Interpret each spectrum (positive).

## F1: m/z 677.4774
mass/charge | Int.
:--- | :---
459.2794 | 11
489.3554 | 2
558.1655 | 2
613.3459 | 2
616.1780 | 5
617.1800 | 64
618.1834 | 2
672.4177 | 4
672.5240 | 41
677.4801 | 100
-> Best ion formula, uncertain: C34H70NaO11+. This ion alone may not settle the call. Observed at 2.3 min.

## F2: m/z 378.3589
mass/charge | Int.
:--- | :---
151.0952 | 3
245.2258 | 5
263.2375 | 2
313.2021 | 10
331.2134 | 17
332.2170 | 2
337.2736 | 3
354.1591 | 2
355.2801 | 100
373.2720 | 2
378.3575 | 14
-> Best ion formula, uncertain: C21H48NO4+. This scan alone may not settle the call. Much of the strong signal is not assigned to this ion. Observed at 2.3 min.

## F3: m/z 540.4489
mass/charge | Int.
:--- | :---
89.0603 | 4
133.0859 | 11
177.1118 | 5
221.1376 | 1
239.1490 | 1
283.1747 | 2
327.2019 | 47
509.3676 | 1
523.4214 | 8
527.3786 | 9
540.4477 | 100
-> C28H62NO8+; most likely C28H58O8 as [M+NH4]+. No structure assigned. Observed at 2.4 min.
Annotated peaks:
540.4477 C28H62NO8+ precursor
523.4214 C28H59O8+ (loss of NH3)
327.2019 C14H31O8+
Chance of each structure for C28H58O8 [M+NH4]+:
CCCCCCCCCCCCCCOCCOCCOCCOCCOCCOCCOCCO, p=0.26
CCCCCCCCCCCCC(C)OCCOCCOCCOCCOCCOCCOCCO (in silico), p=0.06
none of these, p=0.68

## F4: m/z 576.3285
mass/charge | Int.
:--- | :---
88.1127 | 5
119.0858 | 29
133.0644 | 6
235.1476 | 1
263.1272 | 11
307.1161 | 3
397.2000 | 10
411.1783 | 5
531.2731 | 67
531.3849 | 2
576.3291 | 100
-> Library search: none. Formula candidates: C28H51NO9P+, score 0.59. Top candidate: [M+H]+ of C28H50NO9P. If C28H51NO9P+: main product ions: 531.2731 C26H44O9P+, 411.1783 C17H32O9P+, 397.2000 C17H34O8P+, 263.1272 C15H19O4+, 133.0644 C9H9O+, 119.0858 C9H11+, 88.1127 C5H14N+. Precursor loses C2H7N to 531.2731. Observed at 2.1 min.

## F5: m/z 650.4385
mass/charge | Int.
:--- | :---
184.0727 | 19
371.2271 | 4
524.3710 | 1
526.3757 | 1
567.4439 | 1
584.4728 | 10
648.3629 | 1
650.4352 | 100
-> Likely the lipid PS O-27:1 (C33H64NO9P, [M+H]+). Observed at 2.3 min.
Annotated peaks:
650.4352 C33H65NO9P+ precursor
524.3710 C26H55NO7P+
184.0727 C5H15NO4P+

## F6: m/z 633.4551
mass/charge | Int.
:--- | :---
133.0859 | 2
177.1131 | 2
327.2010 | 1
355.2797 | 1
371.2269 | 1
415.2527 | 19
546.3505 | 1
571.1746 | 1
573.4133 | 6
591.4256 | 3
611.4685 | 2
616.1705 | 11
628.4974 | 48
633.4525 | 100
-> Best ion formula, uncertain: C32H66NaO10+. This ion alone may not settle the call. Observed at 2.3 min.

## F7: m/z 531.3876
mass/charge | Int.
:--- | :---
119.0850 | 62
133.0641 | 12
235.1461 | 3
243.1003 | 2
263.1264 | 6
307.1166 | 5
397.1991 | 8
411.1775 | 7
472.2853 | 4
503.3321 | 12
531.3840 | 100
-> C27H56NaO8+; most likely C27H56O8 as [M+Na]+. No structure assigned. This ion alone may not settle the call. Observed at 2.1 min.
Annotated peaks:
531.3840 C27H56NaO8+ precursor
133.0641 C9H9O+
119.0850 C9H11+

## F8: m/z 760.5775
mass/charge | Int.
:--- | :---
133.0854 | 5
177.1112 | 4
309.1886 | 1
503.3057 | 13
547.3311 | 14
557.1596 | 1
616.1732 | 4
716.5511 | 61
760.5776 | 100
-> Best ion formula, uncertain: C38H82NO13+. This scan alone may not settle the call. Observed at 2.2 min.

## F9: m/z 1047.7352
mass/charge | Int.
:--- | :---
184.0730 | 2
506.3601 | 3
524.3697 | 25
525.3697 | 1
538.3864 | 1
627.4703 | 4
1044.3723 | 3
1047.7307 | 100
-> The ion is C52H109N2O14P2+. Observed at 2.4 min.

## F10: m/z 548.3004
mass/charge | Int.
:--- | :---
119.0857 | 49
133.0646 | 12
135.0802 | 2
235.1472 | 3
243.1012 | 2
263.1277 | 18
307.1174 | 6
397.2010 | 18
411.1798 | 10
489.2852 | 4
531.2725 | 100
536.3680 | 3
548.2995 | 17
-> C33H42NO6+; most likely C33H38O6 as [M+NH4]+. No structure assigned. Observed at 2.2 min.
Annotated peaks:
548.2995 C33H42NO6+ precursor
531.2725 C33H39O6+ (loss of NH3)
411.1798 C24H27O6+
397.2010 C24H29O5+
307.1174 C16H19O6+
263.1277 C15H19O4+
133.0646 C9H9O+
119.0857 C9H11+

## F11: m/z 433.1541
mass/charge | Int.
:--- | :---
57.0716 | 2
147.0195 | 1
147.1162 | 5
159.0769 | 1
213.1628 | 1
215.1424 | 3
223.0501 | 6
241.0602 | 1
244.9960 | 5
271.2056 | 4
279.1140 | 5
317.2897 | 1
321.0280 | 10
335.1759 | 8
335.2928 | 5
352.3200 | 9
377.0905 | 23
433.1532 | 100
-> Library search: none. No confident formula. Precursor loses C4H8 to 377.0905. Low-mass fragments fit 147.1162 C11H15+. Observed at 2.1 min.

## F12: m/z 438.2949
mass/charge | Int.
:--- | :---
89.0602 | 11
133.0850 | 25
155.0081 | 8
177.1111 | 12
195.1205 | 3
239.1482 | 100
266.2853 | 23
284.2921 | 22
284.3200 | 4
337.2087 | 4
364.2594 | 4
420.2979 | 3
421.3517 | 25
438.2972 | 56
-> Best ion formula, uncertain: C21H45NO6P+. Observed at 2.0 min.

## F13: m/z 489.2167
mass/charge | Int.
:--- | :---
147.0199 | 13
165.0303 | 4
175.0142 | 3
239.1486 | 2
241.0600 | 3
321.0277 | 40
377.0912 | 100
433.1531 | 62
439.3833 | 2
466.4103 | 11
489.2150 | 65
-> Best ion formula, uncertain: C23H39O7P2+. This ion alone may not settle the call. Observed at 2.1 min.
Annotated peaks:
489.2150 C23H39O7P2+ precursor
433.1531 C19H31O7P2+ (loss of C4H8)
377.0912 C15H23O7P2+
321.0277 C11H15O7P2+
165.0303 C5H10O4P+
147.0199 C5H8O3P+

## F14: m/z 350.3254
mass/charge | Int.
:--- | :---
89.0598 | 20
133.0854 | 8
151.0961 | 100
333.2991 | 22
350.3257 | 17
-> Tentatively 2-[2-(2-tridecoxyethoxy)ethoxy]ethanol, CCCCCCCCCCCCCOCCOCCOCCO or a related isomer (C19H40O4, [M+NH4]+). Class: Organooxygen compounds. Observed at 2.3 min.
Annotated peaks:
350.3257 C19H44NO4+ precursor
333.2991 C19H41O4+ (loss of NH3)
151.0961 C6H15O4+
Chance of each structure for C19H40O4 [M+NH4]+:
2-[2-(2-tridecoxyethoxy)ethoxy]ethanol, CCCCCCCCCCCCCOCCOCCOCCO, p=0.51
none of these, p=0.49

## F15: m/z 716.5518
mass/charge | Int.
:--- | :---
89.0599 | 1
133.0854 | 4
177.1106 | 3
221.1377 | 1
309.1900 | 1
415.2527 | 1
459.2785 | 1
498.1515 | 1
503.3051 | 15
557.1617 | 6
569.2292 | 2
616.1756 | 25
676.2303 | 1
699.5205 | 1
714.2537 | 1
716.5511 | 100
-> C36H78NO12+; most likely C36H74O12 as [M+NH4]+. No structure assigned. Observed at 2.2 min.

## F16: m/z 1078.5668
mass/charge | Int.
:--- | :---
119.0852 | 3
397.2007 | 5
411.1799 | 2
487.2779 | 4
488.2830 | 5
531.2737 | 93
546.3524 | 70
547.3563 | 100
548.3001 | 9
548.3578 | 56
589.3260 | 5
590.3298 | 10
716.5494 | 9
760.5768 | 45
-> Best ion formula, uncertain: C66H80NO12+. This ion alone may not settle the call. Much of the strong signal is not assigned to this ion. Observed at 2.2 min.

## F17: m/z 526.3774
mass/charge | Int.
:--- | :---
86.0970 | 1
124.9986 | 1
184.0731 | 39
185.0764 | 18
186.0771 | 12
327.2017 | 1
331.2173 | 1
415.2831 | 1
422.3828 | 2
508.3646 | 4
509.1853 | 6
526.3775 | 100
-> Best ion formula, uncertain: C26H55NO7P+. The selected precursor is its M+2 isotope peak. Observed at 2.2 min.

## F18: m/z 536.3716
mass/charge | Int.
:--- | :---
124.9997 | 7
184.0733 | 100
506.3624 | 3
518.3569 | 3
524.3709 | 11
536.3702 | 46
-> C27H55NO7P+; most likely C27H54NO7P as [M+H]+. No structure assigned. Class: Glycerophospholipids. Observed at 2.2 min.
Annotated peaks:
536.3702 C27H55NO7P+ precursor
184.0733 C5H15NO4P+
124.9997 C2H6O4P+

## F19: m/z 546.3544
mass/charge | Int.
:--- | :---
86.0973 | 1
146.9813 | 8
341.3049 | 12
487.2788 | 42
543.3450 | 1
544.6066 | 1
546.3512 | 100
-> Likely the lipid LPC 18:0 (C26H54NO7P, [M+Na]+). Observed at 2.3 min.
Annotated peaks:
546.3512 C26H54NNaO7P+ precursor
487.2788 C23H45NaO7P+ (loss of C3H9N)
341.3049 C21H41O3+
146.9813 C2H5NaO4P+

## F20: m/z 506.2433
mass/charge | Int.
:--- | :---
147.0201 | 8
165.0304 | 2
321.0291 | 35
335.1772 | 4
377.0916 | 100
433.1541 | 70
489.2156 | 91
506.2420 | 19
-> C23H42NO7P2+; most likely C23H38O7P2 as [M+NH4]+. No structure assigned. Observed at 2.1 min.
Annotated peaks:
506.2420 C23H42NO7P2+ precursor
489.2156 C23H39O7P2+ (loss of NH3)
433.1541 C19H31O7P2+ (loss of C4H11N)
377.0916 C15H23O7P2+
321.0291 C11H15O7P2+
147.0201 C5H8O3P+
Chance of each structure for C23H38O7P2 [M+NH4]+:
CC(C)(C)c1cc(C(C)(C)C)c(OP2OCC3(CO2)COP(=O)(O)OC3)c(C(C)(C)C)c1 (in silico), p=0.18
none of these, p=0.82

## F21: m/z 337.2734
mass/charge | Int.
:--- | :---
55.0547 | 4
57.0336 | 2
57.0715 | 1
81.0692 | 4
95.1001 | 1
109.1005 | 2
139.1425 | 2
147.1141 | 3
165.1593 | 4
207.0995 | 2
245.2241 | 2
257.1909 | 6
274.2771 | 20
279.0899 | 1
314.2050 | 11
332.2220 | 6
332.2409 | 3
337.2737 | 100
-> Best ion formula, uncertain: C21H37O3+. Observed at 2.2 min.

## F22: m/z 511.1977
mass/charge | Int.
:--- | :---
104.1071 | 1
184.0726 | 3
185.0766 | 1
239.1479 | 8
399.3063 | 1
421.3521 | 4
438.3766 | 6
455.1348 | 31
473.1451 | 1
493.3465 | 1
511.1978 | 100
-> C23H38NaO7P2+; most likely C23H38O7P2 as [M+Na]+. No structure assigned. This ion alone may not settle the call. Observed at 2.2 min.
Annotated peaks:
511.1978 C23H38NaO7P2+ precursor
455.1348 C19H30NaO7P2+ (loss of C4H8)

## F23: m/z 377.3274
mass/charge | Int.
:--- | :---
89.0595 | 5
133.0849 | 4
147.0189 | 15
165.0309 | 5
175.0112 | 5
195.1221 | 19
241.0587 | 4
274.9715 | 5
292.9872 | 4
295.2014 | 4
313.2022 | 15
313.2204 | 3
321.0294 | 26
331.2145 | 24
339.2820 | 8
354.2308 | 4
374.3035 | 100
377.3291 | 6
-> C21H45O5+; most likely C21H44O5 as [M+H]+. No structure assigned. Observed at 2.2 min.

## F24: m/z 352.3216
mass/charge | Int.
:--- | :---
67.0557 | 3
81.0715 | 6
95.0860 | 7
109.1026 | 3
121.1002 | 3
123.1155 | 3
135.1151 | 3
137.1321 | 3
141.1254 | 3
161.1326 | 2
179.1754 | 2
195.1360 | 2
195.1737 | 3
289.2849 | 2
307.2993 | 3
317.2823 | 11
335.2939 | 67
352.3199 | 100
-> Best ion formula, uncertain: C22H42NO2+. This scan alone may not settle the call. Observed at 2.1 min.
Annotated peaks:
352.3199 C22H42NO2+ precursor
335.2939 C22H39O2+ (loss of NH3)
317.2823 C22H37O+ (loss of H2O + NH3)
307.2993 C21H39O+ (loss of CH3NO)
137.1321 C10H17+
95.0860 C7H11+

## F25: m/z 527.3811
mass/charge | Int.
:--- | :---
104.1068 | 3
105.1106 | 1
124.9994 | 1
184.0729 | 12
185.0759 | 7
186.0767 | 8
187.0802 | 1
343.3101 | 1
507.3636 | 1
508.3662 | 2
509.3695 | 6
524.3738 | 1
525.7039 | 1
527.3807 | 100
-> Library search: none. Formula candidates: C25H56N2O7P+, score 0.73. Top candidate: [M+H]+ of C25H55N2O7P. If C25H56N2O7P+: fragment formulas: 509.3695 C25H54N2O6P+, 343.3101 C23H39N2+, 186.0767 C8H12NO4+, 184.0729 C5H15NO4P+, 124.9994 C2H6O4P+, 104.1068 C5H14NO+. Precursor loses H2O to 509.3695. Observed at 2.4 min.

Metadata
Run details: run type: pooled QC
Title: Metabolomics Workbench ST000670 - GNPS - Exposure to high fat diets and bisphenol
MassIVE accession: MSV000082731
